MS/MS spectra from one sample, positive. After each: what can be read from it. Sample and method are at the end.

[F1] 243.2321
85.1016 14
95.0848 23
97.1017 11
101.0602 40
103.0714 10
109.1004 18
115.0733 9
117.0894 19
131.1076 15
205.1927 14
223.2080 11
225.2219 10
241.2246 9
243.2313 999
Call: Ion formula C15H31O2+; adduct and structure open. A better scan would help confirm this. Observed at 7.3 min.

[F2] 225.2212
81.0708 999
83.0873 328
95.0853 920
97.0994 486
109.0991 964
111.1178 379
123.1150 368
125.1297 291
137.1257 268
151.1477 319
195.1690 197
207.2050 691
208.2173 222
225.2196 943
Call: Ion formula C15H29O+; adduct and structure open. A better scan would help confirm this. Observed at 7.3 min.

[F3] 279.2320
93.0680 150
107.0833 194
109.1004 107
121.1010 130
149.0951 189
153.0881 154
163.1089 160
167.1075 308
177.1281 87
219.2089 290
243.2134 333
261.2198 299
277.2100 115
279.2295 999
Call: Ion formula C18H31O2+; adduct and structure open. A better scan would help confirm this. Observed at 7.3 min.

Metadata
Organism: Homo sapiens
MS platform: maXis
Preparation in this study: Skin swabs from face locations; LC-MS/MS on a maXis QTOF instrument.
Material: facial skin swab
Time: day 14, 88 hours after use
Treatment: Colgate facial cleanser
Data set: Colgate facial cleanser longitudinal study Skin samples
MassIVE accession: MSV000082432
